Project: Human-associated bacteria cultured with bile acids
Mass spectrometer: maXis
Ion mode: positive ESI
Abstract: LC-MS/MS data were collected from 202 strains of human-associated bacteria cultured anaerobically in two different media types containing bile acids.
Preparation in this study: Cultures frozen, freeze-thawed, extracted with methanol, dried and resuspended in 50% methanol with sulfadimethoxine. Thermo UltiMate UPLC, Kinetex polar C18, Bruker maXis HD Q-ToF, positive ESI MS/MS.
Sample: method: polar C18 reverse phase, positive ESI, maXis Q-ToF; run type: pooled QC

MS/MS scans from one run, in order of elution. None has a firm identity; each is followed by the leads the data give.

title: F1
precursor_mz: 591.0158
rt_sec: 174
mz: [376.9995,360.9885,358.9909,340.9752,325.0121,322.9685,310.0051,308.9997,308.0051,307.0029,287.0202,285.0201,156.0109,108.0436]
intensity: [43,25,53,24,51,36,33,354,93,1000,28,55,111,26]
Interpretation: Ion formula C20H18Cl2N8NaO4S2+; adduct and structure open.

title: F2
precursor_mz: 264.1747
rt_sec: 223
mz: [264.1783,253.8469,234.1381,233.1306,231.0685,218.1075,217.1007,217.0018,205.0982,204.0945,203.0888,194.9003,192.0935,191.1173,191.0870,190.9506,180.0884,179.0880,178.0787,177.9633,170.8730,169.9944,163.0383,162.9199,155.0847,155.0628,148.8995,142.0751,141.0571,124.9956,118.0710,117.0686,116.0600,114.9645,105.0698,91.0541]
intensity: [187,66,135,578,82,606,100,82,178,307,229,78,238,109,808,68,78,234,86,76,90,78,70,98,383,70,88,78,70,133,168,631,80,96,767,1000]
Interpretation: Ion formula C19H22N+; adduct and structure open. This scan alone may not settle the call.

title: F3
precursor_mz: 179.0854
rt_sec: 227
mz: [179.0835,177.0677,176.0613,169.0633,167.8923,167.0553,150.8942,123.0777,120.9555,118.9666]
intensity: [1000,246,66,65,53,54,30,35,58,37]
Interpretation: Ion formula C14H11+; adduct and structure open. This scan alone may not settle the call.

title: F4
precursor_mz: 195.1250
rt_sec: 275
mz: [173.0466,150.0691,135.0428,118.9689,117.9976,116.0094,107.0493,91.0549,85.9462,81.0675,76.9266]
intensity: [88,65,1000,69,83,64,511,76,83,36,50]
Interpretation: Formula: undetermined. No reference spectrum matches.

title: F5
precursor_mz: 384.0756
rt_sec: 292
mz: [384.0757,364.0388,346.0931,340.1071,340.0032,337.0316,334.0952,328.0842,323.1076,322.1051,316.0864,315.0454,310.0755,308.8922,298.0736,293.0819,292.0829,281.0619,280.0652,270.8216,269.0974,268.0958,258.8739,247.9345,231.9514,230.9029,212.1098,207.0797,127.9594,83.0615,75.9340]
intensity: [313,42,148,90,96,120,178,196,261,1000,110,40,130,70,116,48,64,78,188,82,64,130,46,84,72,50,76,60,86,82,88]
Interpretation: Mass differences fit C2H2O3 to 310.0755, C3H2O3 to 298.0736. Formula candidates: C16H18NO8S+ (score 0.20, explains 42%). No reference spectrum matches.

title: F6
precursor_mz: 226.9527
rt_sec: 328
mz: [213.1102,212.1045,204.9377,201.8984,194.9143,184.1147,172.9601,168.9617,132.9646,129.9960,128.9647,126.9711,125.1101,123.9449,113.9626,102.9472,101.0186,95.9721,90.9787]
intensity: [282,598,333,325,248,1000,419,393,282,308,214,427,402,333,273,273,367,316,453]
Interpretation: Likely inorganic or metal-containing ion. Estimated probability 0.65.
